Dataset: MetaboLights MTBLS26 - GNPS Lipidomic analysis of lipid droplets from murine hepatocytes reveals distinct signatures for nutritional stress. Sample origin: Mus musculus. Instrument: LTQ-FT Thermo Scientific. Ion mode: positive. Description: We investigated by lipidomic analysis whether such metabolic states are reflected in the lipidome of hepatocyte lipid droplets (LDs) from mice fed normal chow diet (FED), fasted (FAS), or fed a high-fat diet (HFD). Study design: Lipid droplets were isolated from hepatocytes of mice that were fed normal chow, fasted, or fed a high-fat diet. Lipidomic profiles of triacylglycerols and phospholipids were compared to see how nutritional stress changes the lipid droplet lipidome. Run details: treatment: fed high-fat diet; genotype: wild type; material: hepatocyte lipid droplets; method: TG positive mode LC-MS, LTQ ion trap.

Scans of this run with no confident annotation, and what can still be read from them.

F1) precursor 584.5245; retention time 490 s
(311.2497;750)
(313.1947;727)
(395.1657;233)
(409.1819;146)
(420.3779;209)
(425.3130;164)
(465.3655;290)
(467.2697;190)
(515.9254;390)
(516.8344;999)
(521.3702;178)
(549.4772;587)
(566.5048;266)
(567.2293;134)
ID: Ion formula probably C35H70NO5+. This scan alone may not settle the call. Much of the strong signal is not assigned to this ion.

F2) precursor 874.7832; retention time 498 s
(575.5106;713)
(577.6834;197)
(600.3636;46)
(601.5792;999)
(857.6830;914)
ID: Ion formula probably C55H104NO6+. (p = 0.72).
Peaks: 601.5792 C37H77O5+

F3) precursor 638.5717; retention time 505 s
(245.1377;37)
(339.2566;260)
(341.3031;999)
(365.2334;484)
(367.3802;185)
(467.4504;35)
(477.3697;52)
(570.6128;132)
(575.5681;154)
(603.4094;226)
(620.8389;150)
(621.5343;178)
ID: Ion formula probably C39H76NO5+. This scan alone may not settle the call.

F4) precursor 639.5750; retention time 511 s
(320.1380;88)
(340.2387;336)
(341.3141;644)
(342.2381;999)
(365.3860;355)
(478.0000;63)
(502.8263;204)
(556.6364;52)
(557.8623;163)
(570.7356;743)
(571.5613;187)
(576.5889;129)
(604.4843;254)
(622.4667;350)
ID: Ion formula probably C39H76NO5+. The selected precursor is its M+1 isotope peak.

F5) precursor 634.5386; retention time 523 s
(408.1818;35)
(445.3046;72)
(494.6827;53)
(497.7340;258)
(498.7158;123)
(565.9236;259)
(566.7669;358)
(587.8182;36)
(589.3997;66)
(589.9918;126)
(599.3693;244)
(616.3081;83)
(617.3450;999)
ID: Ion formula probably C37H73NNaO5+. Another ion of the same compound would help confirm this. Much of the strong signal is not assigned to this ion.

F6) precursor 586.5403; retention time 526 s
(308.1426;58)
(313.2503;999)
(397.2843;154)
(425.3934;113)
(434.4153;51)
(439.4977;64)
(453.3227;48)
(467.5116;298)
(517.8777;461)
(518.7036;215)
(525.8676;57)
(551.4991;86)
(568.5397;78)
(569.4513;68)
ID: Ion formula probably C35H72NO5+.

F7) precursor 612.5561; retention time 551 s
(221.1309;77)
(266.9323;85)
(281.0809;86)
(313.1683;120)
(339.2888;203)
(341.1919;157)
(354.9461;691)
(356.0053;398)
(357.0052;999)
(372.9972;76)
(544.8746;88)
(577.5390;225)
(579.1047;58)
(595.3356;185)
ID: Ion formula probably C37H74NO5+. Much of the strong signal is not assigned to this ion.

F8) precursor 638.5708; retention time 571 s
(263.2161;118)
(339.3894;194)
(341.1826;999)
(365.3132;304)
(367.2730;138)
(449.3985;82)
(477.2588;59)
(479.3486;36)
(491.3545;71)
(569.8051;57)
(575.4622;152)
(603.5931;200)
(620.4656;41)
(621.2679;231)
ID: Ion formula probably C39H76NO5+. Much of the strong signal is not assigned to this ion.

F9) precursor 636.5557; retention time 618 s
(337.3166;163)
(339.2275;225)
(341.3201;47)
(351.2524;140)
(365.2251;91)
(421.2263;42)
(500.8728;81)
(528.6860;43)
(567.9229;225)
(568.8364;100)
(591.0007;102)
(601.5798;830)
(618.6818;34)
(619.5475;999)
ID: Ion formula probably C39H74NO5+. This scan alone may not settle the call. Much of the strong signal is not assigned to this ion.

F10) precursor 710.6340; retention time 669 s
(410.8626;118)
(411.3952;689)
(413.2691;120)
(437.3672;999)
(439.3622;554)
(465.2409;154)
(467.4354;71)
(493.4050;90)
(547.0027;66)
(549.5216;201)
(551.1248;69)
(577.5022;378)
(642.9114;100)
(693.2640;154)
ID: Ion formula probably C43H84NO6+.

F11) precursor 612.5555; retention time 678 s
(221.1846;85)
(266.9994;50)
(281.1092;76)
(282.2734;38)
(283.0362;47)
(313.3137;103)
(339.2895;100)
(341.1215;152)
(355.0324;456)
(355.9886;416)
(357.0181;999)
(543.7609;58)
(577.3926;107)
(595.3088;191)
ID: Ion formula probably C37H74NO5+. Much of the strong signal is not assigned to this ion.

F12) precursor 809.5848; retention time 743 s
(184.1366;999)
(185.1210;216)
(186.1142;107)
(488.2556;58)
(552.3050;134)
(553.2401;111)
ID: Ion formula probably C45H82N2O8P+.
Peaks: 186.1142 C9H16NO3+ | 552.3050 C29H47NO7P+

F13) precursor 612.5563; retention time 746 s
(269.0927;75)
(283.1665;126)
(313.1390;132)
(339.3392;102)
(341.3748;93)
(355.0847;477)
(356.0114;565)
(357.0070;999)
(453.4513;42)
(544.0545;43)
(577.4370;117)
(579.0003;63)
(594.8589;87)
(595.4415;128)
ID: Ion formula probably C37H74NO5+. Much of the strong signal is not assigned to this ion.

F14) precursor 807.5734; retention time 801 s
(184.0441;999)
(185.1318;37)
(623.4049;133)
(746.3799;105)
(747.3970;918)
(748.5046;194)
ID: Ion formula probably C46H81NO8P+. The selected precursor is its M+1 isotope peak.

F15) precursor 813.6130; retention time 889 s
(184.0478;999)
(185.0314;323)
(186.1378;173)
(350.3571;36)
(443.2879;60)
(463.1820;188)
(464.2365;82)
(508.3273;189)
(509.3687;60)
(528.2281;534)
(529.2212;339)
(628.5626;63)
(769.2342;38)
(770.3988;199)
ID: Ion formula probably C45H86N2O8P+.
Peaks: 185.0314 C3H10N2O5P+ | 464.2365 C21H39NO8P+ | 509.3687 C25H54N2O6P+

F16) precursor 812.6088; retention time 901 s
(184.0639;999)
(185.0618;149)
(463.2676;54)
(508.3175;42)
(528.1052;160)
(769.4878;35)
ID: Ion formula probably C46H87NO8P+. This scan alone may not settle the call. (p = 0.71)

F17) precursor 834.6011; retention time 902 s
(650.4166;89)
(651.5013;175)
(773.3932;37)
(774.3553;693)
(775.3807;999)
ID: Ion formula probably C48H85NO8P+. Much of the strong signal is not assigned to this ion.

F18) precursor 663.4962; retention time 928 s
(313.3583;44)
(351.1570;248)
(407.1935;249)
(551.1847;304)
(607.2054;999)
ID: Ion formula probably C41H68NaO5+. Another ion of the same compound would help confirm this. Much of the strong signal is not assigned to this ion.

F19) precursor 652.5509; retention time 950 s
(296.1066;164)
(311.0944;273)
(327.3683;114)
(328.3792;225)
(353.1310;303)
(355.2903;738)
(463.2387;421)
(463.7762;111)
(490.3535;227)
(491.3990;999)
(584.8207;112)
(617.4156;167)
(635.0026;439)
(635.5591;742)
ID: Ion formula probably C39H74NO6+. Much of the strong signal is not assigned to this ion.

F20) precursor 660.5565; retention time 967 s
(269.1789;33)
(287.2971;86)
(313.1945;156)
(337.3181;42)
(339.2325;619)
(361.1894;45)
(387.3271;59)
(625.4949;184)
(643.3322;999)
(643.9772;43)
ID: Ion formula probably C41H74NO5+. This scan alone may not settle the call. Much of the strong signal is not assigned to this ion.

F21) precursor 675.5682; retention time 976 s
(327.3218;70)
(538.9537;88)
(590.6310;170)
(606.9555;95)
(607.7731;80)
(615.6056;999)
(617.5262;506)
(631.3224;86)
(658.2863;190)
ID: Likely inorganic or metal-containing ion. (p = 0.65)

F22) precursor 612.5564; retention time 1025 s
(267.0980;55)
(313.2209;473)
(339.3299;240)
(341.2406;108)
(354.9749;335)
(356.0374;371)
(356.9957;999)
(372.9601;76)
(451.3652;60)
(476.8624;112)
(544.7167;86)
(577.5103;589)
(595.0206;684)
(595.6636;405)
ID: Ion formula probably C37H74NO5+. Much of the strong signal is not assigned to this ion.

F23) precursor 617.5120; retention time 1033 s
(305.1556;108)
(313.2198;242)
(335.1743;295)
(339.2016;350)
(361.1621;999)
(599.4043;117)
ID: Ion formula probably C37H70NaO5+. Another ion of the same compound would help confirm this. Much of the strong signal is not assigned to this ion.

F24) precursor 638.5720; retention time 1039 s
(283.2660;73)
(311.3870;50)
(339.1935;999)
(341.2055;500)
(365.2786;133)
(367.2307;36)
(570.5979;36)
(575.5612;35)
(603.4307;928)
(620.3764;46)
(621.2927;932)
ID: Ion formula probably C39H76NO5+. Much of the strong signal is not assigned to this ion.

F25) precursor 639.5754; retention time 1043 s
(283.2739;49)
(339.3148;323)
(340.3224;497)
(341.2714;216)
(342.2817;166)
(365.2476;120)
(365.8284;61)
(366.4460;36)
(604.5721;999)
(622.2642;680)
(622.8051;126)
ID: Ion formula probably C39H76NO5+. The selected precursor is its M+1 isotope peak.

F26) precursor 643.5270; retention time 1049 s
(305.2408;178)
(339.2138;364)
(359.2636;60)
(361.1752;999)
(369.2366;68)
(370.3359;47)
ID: Ion formula probably C39H72NaO5+. Another ion of the same compound would help confirm this. Much of the strong signal is not assigned to this ion.

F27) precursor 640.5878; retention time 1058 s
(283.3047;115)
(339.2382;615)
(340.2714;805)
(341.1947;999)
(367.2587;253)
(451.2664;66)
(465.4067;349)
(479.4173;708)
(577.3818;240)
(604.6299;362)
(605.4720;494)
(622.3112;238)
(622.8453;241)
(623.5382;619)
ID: Ion formula probably C39H78NO5+. This scan alone may not settle the call. Much of the strong signal is not assigned to this ion.

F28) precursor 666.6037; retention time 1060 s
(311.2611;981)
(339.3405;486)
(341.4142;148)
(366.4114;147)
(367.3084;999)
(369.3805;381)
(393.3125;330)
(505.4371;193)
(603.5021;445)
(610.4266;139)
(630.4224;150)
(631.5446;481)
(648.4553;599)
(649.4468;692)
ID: Ion formula probably C41H80NO5+. Much of the strong signal is not assigned to this ion.

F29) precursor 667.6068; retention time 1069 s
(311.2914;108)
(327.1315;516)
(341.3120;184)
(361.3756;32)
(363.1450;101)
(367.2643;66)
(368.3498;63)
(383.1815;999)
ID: Ion formula probably C41H80NO5+. The selected precursor is its M+1 isotope peak.
